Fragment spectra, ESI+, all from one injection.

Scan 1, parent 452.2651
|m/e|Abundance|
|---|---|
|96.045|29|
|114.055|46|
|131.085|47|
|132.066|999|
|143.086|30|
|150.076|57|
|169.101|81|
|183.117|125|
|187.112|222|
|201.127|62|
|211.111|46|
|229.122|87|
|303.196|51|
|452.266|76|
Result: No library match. Formula candidates: C24H38NO7+ (score 0.75, explains 97%). Under C24H38NO7+: fragment formulas: 229.122 C15H17O2+, 187.112 C13H15O+, 183.117 C14H15+, 169.101 C13H13+. It comes off at 4.0 min.

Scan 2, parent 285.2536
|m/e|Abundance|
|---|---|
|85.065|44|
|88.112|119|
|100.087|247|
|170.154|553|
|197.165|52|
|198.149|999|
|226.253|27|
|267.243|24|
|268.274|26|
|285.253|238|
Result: Tentatively N,N'-dipentylhexanediamide, CCCCCNC(=O)CCCCC(=O)NCCCCC (C16H32N2O2, [M+H]+). Class: Fatty Acyls. It comes off at 4.1 min.
Ranked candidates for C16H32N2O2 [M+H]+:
- N,N'-dipentylhexanediamide, CCCCCNC(=O)CCCCC(=O)NCCCCC (0.58)
- N,N'-bis(3-methylbutyl)hexanediamide, CC(C)CCNC(=O)CCCCC(=O)NCCC(C)C (0.06)
- something else (0.36)

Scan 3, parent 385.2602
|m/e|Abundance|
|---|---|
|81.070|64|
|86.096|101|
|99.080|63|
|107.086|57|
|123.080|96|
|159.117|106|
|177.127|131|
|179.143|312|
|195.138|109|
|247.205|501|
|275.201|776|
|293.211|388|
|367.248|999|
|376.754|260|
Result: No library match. Formula candidates: C22H33N4O2+ (score 0.37, explains 91%). Losses from the precursor: H2O to 367.248. Low-mass fragments fit 159.117 C12H15+, 107.086 C8H11+, 86.096 C5H12N+, 81.070 C6H9+. It comes off at 4.1 min.

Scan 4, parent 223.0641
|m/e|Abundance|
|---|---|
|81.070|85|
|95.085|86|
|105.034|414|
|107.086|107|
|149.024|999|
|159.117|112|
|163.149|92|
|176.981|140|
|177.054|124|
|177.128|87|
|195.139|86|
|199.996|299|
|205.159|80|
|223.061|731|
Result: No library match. No formula scored well. Low-mass fragments fit 107.086 C8H11+, 95.085 C7H11+, 81.070 C6H9+. It comes off at 4.1 min.

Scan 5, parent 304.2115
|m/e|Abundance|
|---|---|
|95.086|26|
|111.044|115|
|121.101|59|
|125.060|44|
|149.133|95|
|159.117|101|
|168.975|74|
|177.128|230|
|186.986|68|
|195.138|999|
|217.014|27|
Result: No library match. Formula candidates: C15H30NO5+ (score 0.80, explains 78%). Under C15H30NO5+: fragment formulas: 195.138 C12H19O2+, 177.128 C12H17O+, 159.117 C12H15+, 149.133 C11H17+, 121.101 C9H13+, 111.044 C6H7O2+. It comes off at 4.1 min.

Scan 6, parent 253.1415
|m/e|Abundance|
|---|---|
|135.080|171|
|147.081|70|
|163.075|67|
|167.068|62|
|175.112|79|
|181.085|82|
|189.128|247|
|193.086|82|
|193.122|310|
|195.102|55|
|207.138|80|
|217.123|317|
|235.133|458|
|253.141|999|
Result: Ion formula probably C12H22NaO4+. This spectrum alone may not be enough to confirm it. It comes off at 4.2 min.

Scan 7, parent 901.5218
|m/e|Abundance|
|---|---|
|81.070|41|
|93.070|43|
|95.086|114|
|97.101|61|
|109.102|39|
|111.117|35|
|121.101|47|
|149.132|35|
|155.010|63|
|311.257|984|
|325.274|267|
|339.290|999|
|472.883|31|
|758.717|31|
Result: Assigned ions: 339.290 C21H39O3+, 325.274 C20H37O3+, 311.257 C19H35O3+, 155.010 C3H8O5P+, 97.101 C7H13+, 95.086 C7H11+. C43H83O15P2+; most likely C43H82O15P2 as [M+H]+. No structure assigned. It comes off at 4.2 min.
Ranked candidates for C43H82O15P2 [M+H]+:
- CCCCCCC=CCCCCCCCC(=O)OCC(O)COP(=O)(O)OCC(O)COP(=O)(O)OCC(O)COC(=O)CCCCCCCC=CCCCCCCCC (0.22)
- something else (0.78)

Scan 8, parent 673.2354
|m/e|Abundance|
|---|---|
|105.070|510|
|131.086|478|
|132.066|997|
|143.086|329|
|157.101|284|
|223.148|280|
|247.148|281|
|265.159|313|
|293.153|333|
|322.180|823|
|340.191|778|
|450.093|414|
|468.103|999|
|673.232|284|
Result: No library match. Formula candidates: C22H45N2O19S+ (score 0.85, explains 100%). Under C22H45N2O19S+: main product ions: 468.103 C13H26NO15S+, 340.191 C21H26NO3+, 322.180 C21H24NO2+, 132.066 C5H10NO3+. It comes off at 4.2 min.

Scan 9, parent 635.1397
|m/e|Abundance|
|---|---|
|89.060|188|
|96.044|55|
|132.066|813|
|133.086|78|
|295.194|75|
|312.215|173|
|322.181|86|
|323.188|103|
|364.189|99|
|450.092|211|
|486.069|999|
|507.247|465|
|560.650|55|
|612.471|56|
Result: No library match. No formula scored well. Low-mass fragments fit 132.066 C5H10NO3+, 89.060 C4H9O2+. Commonly read as 89.060 (polyethylene glycol unit), though other structures fit. It comes off at 4.3 min.

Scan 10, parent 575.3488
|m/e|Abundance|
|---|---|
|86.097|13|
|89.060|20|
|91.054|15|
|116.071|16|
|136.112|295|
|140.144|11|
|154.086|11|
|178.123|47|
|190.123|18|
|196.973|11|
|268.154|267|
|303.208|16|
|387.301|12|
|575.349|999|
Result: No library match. Formula candidates: C35H47N2O5+ (score 0.20, explains 89%). Low-mass fragments fit 136.112 C9H14N+, 116.071 C5H10NO2+, 91.054 C7H7+, 89.060 C4H9O2+. It comes off at 4.3 min.

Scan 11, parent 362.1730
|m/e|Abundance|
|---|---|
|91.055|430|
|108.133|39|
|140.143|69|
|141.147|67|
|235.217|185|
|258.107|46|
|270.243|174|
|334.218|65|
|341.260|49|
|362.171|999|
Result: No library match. No formula scored well. Low-mass fragments fit 140.143 C9H18N+, 91.055 C7H7+. Commonly read as 91.055 (benzyl or tropylium), though other structures fit. It comes off at 4.3 min.

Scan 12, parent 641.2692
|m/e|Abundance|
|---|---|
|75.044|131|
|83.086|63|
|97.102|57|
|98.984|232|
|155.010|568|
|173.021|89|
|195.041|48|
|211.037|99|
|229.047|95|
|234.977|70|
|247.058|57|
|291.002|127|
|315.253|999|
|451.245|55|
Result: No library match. No formula scored well. Low-mass fragments fit 97.102 C7H13+, 83.086 C6H11+, 75.044 C3H7O2+. It comes off at 4.4 min.

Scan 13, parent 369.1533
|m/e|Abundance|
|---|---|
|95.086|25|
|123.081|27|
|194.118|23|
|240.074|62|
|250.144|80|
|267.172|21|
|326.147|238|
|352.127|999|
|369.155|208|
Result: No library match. Formula candidates: C17H22N4NaO4+ (score 0.52, explains 88%); C12H26N4O7P+ (score 0.20, explains 88%). Top candidate: [M+Na]+ of C17H22N4O4. Under C17H22N4NaO4+: main product ions: 352.127 C17H19N3NaO4+, 326.147 C16H21N3NaO3+, 250.144 C14H20NO3+. Losses from the precursor: NH3 to 352.127, HNCO to 326.147. It comes off at 4.4 min.

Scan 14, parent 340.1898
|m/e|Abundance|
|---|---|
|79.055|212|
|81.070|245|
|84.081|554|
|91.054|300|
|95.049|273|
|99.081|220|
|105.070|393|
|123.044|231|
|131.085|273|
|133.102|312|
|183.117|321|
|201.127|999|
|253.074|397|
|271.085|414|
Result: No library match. No formula scored well. Low-mass fragments fit 133.102 C10H13+, 131.085 C10H11+, 105.070 C8H9+, 91.054 C7H7+, 84.081 C5H10N+, 81.070 C6H9+, 79.055 C6H7+. Commonly read as 91.054 (benzyl or tropylium), 84.081 (lysine or pipecolate immonium), though other structures fit. It comes off at 4.5 min.

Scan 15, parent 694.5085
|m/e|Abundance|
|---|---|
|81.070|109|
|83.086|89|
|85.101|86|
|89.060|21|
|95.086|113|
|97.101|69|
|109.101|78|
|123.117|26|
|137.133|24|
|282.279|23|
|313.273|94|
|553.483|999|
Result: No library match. Formula candidates: C36H72NO11+ (score 0.10, explains 97%). Low-mass fragments fit 109.101 C8H13+, 97.101 C7H13+, 95.086 C7H11+, 85.101 C6H13+, 83.086 C6H11+, 81.070 C6H9+. It comes off at 4.5 min.

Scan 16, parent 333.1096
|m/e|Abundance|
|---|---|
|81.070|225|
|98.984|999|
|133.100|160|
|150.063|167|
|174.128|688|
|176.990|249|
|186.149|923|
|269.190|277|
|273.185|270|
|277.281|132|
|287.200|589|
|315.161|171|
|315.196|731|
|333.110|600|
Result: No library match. No formula scored well. Low-mass fragments fit 174.128 C12H16N+, 81.070 C6H9+. It comes off at 4.6 min.

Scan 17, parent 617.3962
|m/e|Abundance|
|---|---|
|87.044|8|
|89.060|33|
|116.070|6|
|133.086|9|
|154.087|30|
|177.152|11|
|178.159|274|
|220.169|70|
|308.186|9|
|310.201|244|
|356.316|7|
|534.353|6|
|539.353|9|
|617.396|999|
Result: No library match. Formula candidates: C38H53N2O5+ (score 0.11, explains 92%). Low-mass fragments fit 154.087 C8H12NO2+, 89.060 C4H9O2+. It comes off at 4.8 min.

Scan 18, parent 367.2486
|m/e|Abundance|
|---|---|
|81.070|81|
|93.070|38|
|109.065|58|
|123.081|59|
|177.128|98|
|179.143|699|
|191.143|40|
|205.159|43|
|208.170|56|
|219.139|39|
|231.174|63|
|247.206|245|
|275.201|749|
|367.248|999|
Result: Main product ions: 275.201 C18H27O2+, 247.206 C17H27O+, 179.143 C12H19O+. Ion formula probably C21H35O5+. It comes off at 4.8 min.

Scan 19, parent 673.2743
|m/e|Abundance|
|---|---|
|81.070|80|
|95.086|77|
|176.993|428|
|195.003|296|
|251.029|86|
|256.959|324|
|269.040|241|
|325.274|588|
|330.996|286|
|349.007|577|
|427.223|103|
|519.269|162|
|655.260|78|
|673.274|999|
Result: Assigned ions: 325.274 C20H37O3+, 256.959 C3H8NaO8P2+, 195.003 C3H9NaO6P+, 176.993 C3H7NaO5P+. Ion formula probably C26H52NaO14P2+. It comes off at 4.9 min.

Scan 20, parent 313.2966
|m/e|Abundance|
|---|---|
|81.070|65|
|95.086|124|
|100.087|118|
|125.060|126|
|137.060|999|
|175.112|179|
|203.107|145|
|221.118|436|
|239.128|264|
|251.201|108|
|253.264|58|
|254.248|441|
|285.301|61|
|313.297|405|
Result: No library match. No formula scored well. Low-mass fragments fit 95.086 C7H11+, 81.070 C6H9+. It comes off at 4.9 min.

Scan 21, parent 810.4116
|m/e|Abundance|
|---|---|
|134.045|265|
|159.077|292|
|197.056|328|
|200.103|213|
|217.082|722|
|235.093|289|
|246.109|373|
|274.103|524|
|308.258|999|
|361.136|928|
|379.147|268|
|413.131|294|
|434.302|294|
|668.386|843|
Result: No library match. No formula scored well. Low-mass fragments fit 159.077 C6H11N2O3+. It comes off at 4.9 min.

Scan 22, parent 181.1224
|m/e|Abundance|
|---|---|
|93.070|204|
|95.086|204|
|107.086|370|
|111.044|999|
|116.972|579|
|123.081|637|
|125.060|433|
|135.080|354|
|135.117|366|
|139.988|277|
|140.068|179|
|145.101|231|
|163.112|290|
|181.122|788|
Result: Fragment formulas: 123.081 C8H11O+, 111.044 C6H7O2+. C11H17O2+; most likely C11H16O2 as [M+H]+. No structure assigned. It comes off at 5.0 min.
Ranked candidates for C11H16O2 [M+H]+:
- Dihydroactinidiolide, CC1(C)CCCC2(C)OC(=O)C=C12 (0.18)
- something else (0.82)

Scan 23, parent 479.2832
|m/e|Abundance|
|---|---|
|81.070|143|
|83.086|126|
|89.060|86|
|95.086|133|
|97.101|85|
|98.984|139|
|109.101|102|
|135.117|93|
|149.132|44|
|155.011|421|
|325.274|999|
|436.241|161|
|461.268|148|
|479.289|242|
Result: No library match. No formula scored well. Low-mass fragments fit 135.117 C10H15+, 109.101 C8H13+, 97.101 C7H13+, 95.086 C7H11+, 89.060 C4H9O2+, 83.086 C6H11+, 81.070 C6H9+. It comes off at 5.1 min.

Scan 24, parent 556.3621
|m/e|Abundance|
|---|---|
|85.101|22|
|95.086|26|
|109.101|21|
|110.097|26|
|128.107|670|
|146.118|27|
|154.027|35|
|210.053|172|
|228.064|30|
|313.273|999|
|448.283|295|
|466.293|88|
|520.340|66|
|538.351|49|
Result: Ion formula probably C26H55NO9P+. Another ion of the same compound would help confirm this. It comes off at 5.2 min.

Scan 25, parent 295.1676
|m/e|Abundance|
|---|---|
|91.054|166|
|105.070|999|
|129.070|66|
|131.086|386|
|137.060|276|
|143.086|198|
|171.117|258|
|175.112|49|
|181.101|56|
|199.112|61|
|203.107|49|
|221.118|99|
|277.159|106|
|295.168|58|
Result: Fragments: 137.060 C8H9O2+, 131.086 C10H11+, 105.070 C8H9+. C20H23O2+; most likely C20H22O2 as [M+H]+. No structure assigned. It comes off at 5.3 min.

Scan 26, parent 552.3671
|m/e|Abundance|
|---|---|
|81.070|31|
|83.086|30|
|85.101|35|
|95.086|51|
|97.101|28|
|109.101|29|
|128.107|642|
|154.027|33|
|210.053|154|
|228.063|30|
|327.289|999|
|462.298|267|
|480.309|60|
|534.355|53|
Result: [M+H]+ of C27H54NO8P; a weak lead is CCCCCCCCCCCCCCCCC(=O)OCC(O)COP(=O)(O)OCCNC(=O)CCCC or something close to it. It comes off at 5.3 min.
Ranked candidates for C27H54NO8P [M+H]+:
- CCCCCCCCCCCCCCCCC(=O)OCC(O)COP(=O)(O)OCCNC(=O)CCCC (0.63)
- something else (0.37)

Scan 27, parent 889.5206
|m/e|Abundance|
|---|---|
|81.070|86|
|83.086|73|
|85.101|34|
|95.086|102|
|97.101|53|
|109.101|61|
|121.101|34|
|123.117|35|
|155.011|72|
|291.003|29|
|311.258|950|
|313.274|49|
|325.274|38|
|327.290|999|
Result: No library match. No formula scored well. Low-mass fragments fit 109.101 C8H13+, 97.101 C7H13+, 95.086 C7H11+, 83.086 C6H11+, 81.070 C6H9+. It comes off at 5.4 min.

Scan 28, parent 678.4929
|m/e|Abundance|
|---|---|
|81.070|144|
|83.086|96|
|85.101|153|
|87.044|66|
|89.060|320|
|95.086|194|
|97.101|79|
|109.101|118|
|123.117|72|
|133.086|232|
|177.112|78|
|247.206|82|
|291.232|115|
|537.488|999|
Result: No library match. Formula candidates: C39H68NO8+ (score 0.49, explains 100%). Low-mass fragments fit 123.117 C9H15+, 109.101 C8H13+, 97.101 C7H13+, 95.086 C7H11+, 89.060 C4H9O2+, 85.101 C6H13+, 83.086 C6H11+, 81.070 C6H9+. Commonly read as 89.060 (polyethylene glycol unit), though other structures fit. It comes off at 5.4 min.

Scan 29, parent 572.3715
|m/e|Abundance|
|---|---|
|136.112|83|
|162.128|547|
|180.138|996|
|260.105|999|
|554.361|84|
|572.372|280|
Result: Fragment formulas: 554.361 C30H53NO6P+, 260.105 C11H19NO4P+, 180.138 C11H18NO+, 162.128 C11H16N+, 136.112 C9H14N+. Ion formula probably C30H55NO7P+. It comes off at 5.4 min.

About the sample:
Organism or sample type: Amycolatopsis
MS platform: Q-Exactive
Study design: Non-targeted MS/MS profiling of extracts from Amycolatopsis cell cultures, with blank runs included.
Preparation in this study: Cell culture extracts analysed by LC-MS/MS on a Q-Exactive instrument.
Material: cell culture extract
Method: Q-Exactive LC-MS/MS
Data set: Amycolatopsis Extracts
Tags: Amycolatopsis, LC-MS/MS, extracts
